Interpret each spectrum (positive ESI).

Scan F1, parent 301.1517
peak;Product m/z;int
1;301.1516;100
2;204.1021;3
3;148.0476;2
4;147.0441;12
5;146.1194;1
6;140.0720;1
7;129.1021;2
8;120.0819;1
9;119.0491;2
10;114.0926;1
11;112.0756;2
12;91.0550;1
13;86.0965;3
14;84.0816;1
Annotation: Ion formula probably C15H22N2NaO3+. The call may need more than this one scan. Eluted at 148 s.

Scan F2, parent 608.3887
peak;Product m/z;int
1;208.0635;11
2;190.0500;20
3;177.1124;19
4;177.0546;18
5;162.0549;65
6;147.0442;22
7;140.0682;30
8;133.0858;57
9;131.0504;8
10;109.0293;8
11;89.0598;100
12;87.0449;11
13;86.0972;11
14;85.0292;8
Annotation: Ion formula probably C26H58NO14+. This scan alone may not settle the call. Eluted at 148 s.

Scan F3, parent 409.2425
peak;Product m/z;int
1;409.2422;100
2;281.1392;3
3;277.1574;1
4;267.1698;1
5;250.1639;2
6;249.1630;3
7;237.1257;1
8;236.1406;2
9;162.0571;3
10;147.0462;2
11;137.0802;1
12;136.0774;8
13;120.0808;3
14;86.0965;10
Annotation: Ion formula probably C18H34N4NaO5+. Another ion of the same compound would help confirm this. Eluted at 149 s.

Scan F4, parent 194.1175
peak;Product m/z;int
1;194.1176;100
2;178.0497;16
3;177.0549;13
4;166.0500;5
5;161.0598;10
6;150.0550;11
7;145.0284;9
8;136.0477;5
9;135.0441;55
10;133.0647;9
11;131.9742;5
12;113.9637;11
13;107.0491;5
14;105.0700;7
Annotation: Mass differences fit C3H9N to 135.0441. Ion C11H16NO2+, likely [M+H]+ of C11H15NO2; structure open. Eluted at 149 s.

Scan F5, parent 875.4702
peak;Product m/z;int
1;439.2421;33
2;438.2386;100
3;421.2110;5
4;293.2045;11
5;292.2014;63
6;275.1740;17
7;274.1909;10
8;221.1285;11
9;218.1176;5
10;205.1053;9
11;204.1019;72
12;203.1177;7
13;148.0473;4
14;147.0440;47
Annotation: Ion formula probably C50H63N6O8+. Eluted at 150 s.

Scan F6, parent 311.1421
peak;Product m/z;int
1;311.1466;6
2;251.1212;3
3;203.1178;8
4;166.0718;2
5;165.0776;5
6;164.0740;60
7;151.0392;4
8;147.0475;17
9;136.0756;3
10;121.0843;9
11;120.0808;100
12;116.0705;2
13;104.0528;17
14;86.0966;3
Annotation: [M+H]+ of C15H22N2O3S; probably COC(=O)C(CCSC)NC(=O)C(N)Cc1ccccc1 or a near isomer. Eluted at 151 s.
Chance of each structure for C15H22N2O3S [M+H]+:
- COC(=O)C(CCSC)NC(=O)C(N)Cc1ccccc1, p=74%
- none of these, p=26%

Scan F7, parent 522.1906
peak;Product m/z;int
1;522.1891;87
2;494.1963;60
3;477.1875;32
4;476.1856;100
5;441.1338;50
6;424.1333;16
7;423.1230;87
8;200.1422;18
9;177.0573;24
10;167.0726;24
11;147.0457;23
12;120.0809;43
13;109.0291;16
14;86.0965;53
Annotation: Mass differences fit CO to 494.1963, CH2O2 to 476.1856. Small ions: 120.0809 C8H10N+, 109.0291 C6H5O2+, 86.0965 C5H12N+. Eluted at 152 s.

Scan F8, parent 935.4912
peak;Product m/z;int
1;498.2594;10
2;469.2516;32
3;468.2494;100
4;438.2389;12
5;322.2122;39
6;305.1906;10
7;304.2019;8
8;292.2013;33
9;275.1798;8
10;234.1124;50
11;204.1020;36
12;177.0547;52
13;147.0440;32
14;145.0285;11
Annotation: [2M+H]+ of C26H33N3O5; a weak lead is COc1cc(C=CC(=O)NCCCCN(CCCN)C(=O)C=Cc2ccc(O)cc2)ccc1O or something close to it. Another ion of the same compound would help confirm this. Eluted at 154 s.

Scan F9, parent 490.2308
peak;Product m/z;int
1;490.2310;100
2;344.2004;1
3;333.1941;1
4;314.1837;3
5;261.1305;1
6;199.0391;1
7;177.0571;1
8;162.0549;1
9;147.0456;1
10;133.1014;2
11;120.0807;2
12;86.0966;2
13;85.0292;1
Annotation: [M+Na]+ of C26H33N3O5; a weak lead is COc1cc(C=CC(=O)NCCCN(CCCCN)C(=O)C=Cc2ccc(O)cc2)ccc1O or something close to it. This scan alone may not settle the call. Eluted at 155 s.
Chance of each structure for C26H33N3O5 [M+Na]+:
- COc1cc(C=CC(=O)N(CCCCN)CCCNC(=O)C=Cc2ccc(O)cc2)ccc1O, p=7%
- COc1cc(C=CC(=O)N(CCCN)CCCCNC(=O)C=Cc2ccc(O)cc2)ccc1O, p=5%
- COc1cc(C=CC(=O)N(CCCCNCCCN)C(=O)C=Cc2ccc(O)cc2)ccc1O (in silico), p=4%
- COc1cc(C=CC(=O)NCCCCN(CCCN)C(=O)C=Cc2ccc(O)cc2)ccc1O, p=4%
- COc1cc(C=CC(=O)NCCCN(CCCCN)C(=O)C=Cc2ccc(O)cc2)ccc1O, p=3%
- none of these, p=77%

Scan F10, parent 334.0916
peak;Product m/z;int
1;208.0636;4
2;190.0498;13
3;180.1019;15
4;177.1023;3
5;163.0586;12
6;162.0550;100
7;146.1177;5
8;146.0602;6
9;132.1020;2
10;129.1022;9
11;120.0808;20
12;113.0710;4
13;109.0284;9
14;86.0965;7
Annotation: Ion formula probably C16H16NO7+. Eluted at 155 s.

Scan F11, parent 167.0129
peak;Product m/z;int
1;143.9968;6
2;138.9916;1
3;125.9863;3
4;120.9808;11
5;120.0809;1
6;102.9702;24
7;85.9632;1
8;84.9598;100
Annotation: Reads as inorganic or metal-containing ion. Eluted at 156 s.

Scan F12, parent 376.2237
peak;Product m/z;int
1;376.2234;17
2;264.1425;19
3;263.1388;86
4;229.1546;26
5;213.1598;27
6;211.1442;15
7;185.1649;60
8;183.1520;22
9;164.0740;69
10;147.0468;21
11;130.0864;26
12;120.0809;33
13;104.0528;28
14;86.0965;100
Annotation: Ion C17H34N3O4S+, likely [M+H]+ of C17H33N3O4S; structure open. Eluted at 157 s.

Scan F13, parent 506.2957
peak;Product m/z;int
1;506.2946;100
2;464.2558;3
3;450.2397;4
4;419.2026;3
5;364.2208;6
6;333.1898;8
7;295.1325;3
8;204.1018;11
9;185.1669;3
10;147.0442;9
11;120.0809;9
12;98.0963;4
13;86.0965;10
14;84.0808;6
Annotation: Small ions: 120.0809 C8H10N+, 86.0965 C5H12N+, 84.0808 C5H10N+. Eluted at 158 s.

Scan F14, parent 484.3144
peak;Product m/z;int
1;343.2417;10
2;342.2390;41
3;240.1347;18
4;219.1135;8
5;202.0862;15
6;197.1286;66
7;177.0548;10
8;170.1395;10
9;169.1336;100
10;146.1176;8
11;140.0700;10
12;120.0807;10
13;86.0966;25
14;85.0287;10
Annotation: Small ions: 120.0807 C8H10N+, 86.0966 C5H12N+, 85.0287 C4H5O2+. Eluted at 158 s.

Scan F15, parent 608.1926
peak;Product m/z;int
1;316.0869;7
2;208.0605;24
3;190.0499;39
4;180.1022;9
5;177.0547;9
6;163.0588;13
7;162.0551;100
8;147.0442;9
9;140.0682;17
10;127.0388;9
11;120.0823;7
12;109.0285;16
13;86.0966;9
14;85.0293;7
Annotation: Small ions: 86.0966 C5H12N+, 85.0293 C4H5O2+. Eluted at 158 s.

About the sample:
Species: Zea mays with Bacillus subtilis
Mass spectrometer: Q-Exactive
Preparation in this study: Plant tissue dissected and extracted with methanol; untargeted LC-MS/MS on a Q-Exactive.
Extract: methanol
Material: corn plant tissue
Treatment: Bacillus subtilis inoculation
Dataset: Corn-Bacillus Interaction V
